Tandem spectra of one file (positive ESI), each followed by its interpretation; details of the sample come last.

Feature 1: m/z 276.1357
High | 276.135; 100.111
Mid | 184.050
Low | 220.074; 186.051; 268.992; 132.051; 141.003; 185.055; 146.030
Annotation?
Losses from the precursor: C4H8 to 220.074. Low-mass fragments fit 100.111 C6H14N+. Retention time: 0.9 min.

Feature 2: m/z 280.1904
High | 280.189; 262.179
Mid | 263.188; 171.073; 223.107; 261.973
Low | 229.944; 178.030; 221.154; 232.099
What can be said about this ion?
Losses from the precursor: H2O to 262.179. Ion C16H26NO3+, likely [M+H]+ of C16H25NO3; structure open. Confidence 0.76. Retention time: 1.0 min.

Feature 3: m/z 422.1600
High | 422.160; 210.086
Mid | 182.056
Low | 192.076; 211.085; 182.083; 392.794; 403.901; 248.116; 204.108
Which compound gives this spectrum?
Fragment formulas: 211.085 C13H11N2O+, 210.086 C9H12N3O3+, 192.076 C9H10N3O2+. Ion C19H25ClN5O4+, likely [M+H]+ of C19H24ClN5O4; structure open. Likely class: Diazinanes. Confidence 0.82. Retention time: 1.2 min.
Ranked candidates for C19H24ClN5O4 [M+H]+: O=c1n(CCCN2CCN(c3ccc(O)c(Cl)c3)CC2)nc2n1C=CC(O)C2O: 50%; something else: 50%

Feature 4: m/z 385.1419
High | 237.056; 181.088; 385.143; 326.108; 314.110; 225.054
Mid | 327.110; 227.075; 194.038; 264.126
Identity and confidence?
Tentative composition C17H25N2O6S+. A better scan would help confirm this. Confidence 0.71. Retention time: 1.9 min.

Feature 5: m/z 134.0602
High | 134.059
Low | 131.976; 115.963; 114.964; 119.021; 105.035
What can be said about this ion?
Tentative composition C8H8NO+. Retention time: 2.4 min.

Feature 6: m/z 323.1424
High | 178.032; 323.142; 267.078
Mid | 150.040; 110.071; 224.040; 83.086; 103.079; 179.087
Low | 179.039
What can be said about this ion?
Losses from the precursor: C4H8 to 267.078. Ion C16H23N2O3S+, likely [M+H]+ of C16H22N2O3S; structure open. A better scan would help confirm this. Confidence 0.73. Retention time: 2.4 min.

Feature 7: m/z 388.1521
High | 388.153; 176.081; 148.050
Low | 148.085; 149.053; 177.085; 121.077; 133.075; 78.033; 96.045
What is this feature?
Tentatively 4'-hydroxytrazodone, O=c1n(CCCN2CCN(c3ccc(O)c(Cl)c3)CC2)nc2ccccn12 (C19H22ClN5O2, [M+H]+). Likely class: Diazinanes. Confidence 0.62. Retention time: 2.5 min.
Ranked candidates for C19H22ClN5O2 [M+H]+: 4'-hydroxytrazodone, O=c1n(CCCN2CCN(c3ccc(O)c(Cl)c3)CC2)nc2ccccn12: 62%; O=c1n(CCC[N+]2([O-])CCN(c3cccc(Cl)c3)CC2)nc2ccccn12: 4%; something else: 34%

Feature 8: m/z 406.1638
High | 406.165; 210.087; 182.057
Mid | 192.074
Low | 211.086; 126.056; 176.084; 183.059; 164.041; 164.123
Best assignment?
Tentative composition C19H25ClN5O3+. Confidence 0.57. Retention time: 2.5 min.

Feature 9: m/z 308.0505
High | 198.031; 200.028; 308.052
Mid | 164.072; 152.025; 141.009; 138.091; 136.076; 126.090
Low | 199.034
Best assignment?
Fragment formulas: 200.028 C9H11ClNS+, 198.031 C9H9ClNO2+, 152.025 C8H7ClN+, 141.009 C7H6ClO+. [M+H]+ of C15H14ClNO2S, probably Clopidogrel carboxylic acid, O=C(O)C(c1ccccc1Cl)N1CCc2sccc2C1. Likely class: Carboxylic acids and derivatives. Confidence 0.85. Retention time: 2.6 min.
Ranked candidates for C15H14ClNO2S [M+H]+: Clopidogrel carboxylic acid, O=C(O)C(c1ccccc1Cl)N1CCc2sccc2C1: 85%; something else: 15%

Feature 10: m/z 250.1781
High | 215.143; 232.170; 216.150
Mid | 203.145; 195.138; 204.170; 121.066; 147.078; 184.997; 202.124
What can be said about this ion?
Tentatively N,N-Didesmethylvenlafaxine, COc1ccc(C(CN)C2(O)CCCCC2)cc1 (C15H23NO2, [M+H]+). A better scan would help confirm this. Confidence 0.59. Retention time: 2.7 min.
Ranked candidates for C15H23NO2 [M+H]+: N,N-Didesmethylvenlafaxine, COc1ccc(C(CN)C2(O)CCCCC2)cc1: 59%; 1-[1-(aminomethyl)cyclopentyl]-1-(4-methoxyphenyl)ethanol, COc1ccc(C(C)(O)C2(CN)CCCC2)cc1: 3%; something else: 38%

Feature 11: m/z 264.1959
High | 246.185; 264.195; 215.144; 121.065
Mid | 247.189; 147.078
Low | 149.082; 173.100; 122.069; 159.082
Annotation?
Losses from the precursor: H2O to 246.185. Tentative composition C16H26NO2+. A better scan would help confirm this. Confidence 0.88. Retention time: 2.7 min.

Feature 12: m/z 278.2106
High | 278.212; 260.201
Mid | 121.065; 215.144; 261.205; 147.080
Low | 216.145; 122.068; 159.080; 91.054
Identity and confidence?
Ion C17H28NO2+, likely [M+H]+ of C17H27NO2; structure open. A better scan would help confirm this. Confidence 0.84. Retention time: 2.7 min.
Ranked candidates for C17H27NO2 [M+H]+: Venlafaxine, COc1ccc(C(CN(C)C)C2(O)CCCCC2)cc1: 25%; COc1cccc(C2(O)CCCCC2CCN(C)C)c1: 9%; something else: 66%

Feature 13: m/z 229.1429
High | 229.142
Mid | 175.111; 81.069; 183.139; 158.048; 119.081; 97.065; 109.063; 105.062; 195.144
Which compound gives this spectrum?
Losses from the precursor: 3 H2O to 175.111. Fragment formulas: 175.111 C12H15O+, 109.063 C7H9O+, 97.065 C6H9O+, 81.069 C6H9+. Tentative composition C12H21O4+. Retention time: 3.0 min.

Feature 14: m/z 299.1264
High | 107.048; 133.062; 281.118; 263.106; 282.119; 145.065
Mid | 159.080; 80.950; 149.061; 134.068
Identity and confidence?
Fragment formulas: 263.106 C18H15O2+, 159.080 C11H11O+, 145.065 C10H9O+, 107.048 C7H7O+. Tentatively Enterolactone, O=C1OCC(Cc2cccc(O)c2)C1Cc1cccc(O)c1 (C18H18O4, [M+H]+). Retention time: 3.1 min.

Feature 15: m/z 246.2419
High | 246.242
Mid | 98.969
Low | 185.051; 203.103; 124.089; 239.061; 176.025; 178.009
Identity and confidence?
Tentative composition C14H32NO2+. A better scan would help confirm this. Retention time: 3.1 min.

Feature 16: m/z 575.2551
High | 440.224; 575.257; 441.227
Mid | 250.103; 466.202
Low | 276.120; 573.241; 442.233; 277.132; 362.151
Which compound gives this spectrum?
Fragments: 362.151 C26H20NO+, 277.132 C18H17N2O+, 276.120 C15H18NO4+, 250.103 C17H13FN+. [M+H]+ of C33H35FN2O6; probably para-Hydroxyatorvastatin, CC(C)c1c(C(=O)Nc2ccc(O)cc2)c(-c2ccccc2)c(-c2ccc(F)cc2)n1CCC(O)CC(O)CC(=O)O or a near isomer. Likely class: Pyrroles. Confidence 0.89. Retention time: 3.3 min.
Ranked candidates for C33H35FN2O6 [M+H]+: para-Hydroxyatorvastatin, CC(C)c1c(C(=O)Nc2ccc(O)cc2)c(-c2ccccc2)c(-c2ccc(F)cc2)n1CCC(O)CC(O)CC(=O)O: 45%; ortho-Hydroxyatorvastatin, CC(C)c1c(C(=O)Nc2ccccc2O)c(-c2ccccc2)c(-c2ccc(F)cc2)n1CCC(O)CC(O)CC(=O)O: 12%; something else: 43%

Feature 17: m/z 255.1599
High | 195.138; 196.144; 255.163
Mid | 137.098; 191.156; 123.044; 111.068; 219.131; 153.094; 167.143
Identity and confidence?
Losses from the precursor: C2H4O2 to 195.138. Ion C14H23O4+, likely [M+H]+ of C14H22O4; structure open. A better scan would help confirm this. Confidence 0.72. Retention time: 3.4 min.

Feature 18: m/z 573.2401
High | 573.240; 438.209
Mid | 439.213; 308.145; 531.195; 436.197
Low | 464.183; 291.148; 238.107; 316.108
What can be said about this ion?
Tentative composition C33H34FN2O6+. A better scan would help confirm this. Confidence 0.71. Retention time: 3.5 min.

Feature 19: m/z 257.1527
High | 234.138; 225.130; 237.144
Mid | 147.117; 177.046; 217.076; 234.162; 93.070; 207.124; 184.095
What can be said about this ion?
Low-mass fragments fit 147.117 C11H15+, 93.070 C7H9+. Retention time: 4.2 min.

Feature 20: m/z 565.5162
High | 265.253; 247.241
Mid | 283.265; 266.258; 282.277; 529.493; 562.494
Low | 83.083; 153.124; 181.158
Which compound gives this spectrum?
Losses from the precursor: 2 H2O to 529.493. Tentative composition C36H69O4+. Likely class: Fatty Acyls. A better scan would help confirm this. Confidence 0.89. Retention time: 9.1 min.

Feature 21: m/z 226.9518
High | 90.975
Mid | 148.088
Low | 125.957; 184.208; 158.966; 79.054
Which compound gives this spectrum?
Likely salt cluster ion: C3H3O6Na4+. Confidence 0.97. Retention time: 10.0 min.

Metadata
Organism or sample type: Homo sapiens
Instrument: maXis
Method: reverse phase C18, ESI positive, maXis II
Clinical group: healthy
Material: feces
Extract: methanol-water (1:1)
Title: twin study
